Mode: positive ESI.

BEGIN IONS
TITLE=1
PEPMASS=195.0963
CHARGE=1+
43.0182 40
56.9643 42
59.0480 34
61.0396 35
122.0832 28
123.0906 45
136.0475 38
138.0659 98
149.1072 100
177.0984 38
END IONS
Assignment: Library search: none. No formula scored well. Fragments with one fitting formula: 59.0480 C3H7O+, 43.0182 C2H3O+.

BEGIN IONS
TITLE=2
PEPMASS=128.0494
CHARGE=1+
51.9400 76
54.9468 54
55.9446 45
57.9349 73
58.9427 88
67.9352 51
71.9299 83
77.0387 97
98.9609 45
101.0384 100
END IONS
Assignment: Best ion formula, uncertain: C9H6N+. Some main peaks are unassigned, so the spectrum may be mixed.

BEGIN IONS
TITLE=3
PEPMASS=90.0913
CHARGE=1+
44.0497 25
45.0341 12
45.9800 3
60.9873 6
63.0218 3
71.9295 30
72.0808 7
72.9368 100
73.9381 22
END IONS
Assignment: Composition C4H12NO+; not identified further. Some main peaks are unassigned, so the spectrum may be mixed.

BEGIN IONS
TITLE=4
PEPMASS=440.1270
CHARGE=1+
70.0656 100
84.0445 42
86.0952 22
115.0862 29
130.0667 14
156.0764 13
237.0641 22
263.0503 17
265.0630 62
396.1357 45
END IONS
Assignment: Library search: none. No formula scored well. Mass differences fit CO2 to 396.1357. Fragments with one fitting formula: 115.0862 C5H11N2O+, 86.0952 C5H12N+, 84.0445 C4H6NO+, 70.0656 C4H8N+.

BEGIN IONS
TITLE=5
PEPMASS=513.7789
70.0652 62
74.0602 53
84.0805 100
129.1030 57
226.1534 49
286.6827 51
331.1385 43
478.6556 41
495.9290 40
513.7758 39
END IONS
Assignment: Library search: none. No formula scored well. Fragments with one fitting formula: 129.1030 C6H13N2O+, 84.0805 C5H10N+, 74.0602 C3H8NO+, 70.0652 C4H8N+.

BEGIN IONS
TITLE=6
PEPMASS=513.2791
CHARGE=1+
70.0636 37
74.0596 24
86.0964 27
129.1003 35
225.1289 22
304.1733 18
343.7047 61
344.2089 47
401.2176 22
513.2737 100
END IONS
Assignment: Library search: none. No formula scored well. Fragments with one fitting formula: 86.0964 C5H12N+, 74.0596 C3H8NO+.

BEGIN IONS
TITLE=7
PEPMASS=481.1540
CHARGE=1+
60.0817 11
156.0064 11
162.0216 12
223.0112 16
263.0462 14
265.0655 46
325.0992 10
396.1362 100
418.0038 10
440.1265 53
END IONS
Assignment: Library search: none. No formula scored well. Fragments with one fitting formula: 60.0817 C3H10N+.

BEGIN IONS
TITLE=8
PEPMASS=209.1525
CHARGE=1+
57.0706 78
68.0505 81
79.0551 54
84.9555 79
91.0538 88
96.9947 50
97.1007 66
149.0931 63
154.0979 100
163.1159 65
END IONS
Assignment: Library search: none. No formula scored well. Fragments with one fitting formula: 97.1007 C7H13+, 91.0538 C7H7+, 79.0551 C6H7+, 57.0706 C4H9+.

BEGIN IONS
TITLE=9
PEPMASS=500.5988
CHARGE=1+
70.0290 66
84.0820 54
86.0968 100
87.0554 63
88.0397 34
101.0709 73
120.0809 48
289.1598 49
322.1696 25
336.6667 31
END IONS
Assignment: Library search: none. No formula scored well. Fragments with one fitting formula: 120.0809 C8H10N+, 101.0709 C4H9N2O+, 88.0397 C3H6NO2+, 87.0554 C3H7N2O+, 86.0968 C5H12N+, 70.0290 C3H4NO+.

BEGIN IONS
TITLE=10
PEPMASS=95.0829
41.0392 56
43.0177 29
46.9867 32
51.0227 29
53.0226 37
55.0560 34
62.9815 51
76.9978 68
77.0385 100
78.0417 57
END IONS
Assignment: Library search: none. No formula scored well.

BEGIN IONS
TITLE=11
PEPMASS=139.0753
41.0406 24
43.0184 100 C2H3O+ loss of C6H8O
55.0544 24 C4H7+ loss of C4H4O2
69.0693 42 C5H9+ loss of C3H2O2
82.9410 23
90.9935 28
96.9394 25
97.0644 26 C6H9O+ loss of C2H2O
120.9953 32
139.0745 28 C8H11O2+ precursor
END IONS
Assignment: Likely formula C8H10O2 ([M+H]+, ion C8H11O2+).
Candidates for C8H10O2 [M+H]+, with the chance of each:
3-Acetyl-2,5-dimethylfuran, CC(=O)c1cc(C)oc1C 0.19
4-[(1R,2S)-2-methylcyclopropyl]-3H-furan-2-one, CC1CC1C1=COC(=O)C1 0.14
not listed 0.67

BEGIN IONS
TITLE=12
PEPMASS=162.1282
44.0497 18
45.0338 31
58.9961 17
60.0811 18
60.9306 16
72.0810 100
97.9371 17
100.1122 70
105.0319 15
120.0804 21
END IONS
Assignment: Best ion formula, uncertain: C11H16N+.

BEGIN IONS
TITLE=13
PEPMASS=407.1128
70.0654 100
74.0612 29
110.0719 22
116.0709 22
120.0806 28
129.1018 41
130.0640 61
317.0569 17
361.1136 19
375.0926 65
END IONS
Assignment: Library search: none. No formula scored well. Fragments with one fitting formula: 120.0806 C8H10N+, 116.0709 C5H10NO2+, 70.0654 C4H8N+.

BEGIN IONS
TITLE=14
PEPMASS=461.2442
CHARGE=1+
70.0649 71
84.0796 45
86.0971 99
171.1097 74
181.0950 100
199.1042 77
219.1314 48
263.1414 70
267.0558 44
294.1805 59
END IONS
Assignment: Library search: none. No formula scored well. Fragments with one fitting formula: 86.0971 C5H12N+, 84.0796 C5H10N+, 70.0649 C4H8N+.

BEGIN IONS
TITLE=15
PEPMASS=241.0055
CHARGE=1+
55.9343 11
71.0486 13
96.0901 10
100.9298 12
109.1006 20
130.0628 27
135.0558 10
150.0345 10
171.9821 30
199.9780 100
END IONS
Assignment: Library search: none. No formula scored well.

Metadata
Source: Homo sapiens
Instrument: 6545 Q-TOF LC/MS
Dataset: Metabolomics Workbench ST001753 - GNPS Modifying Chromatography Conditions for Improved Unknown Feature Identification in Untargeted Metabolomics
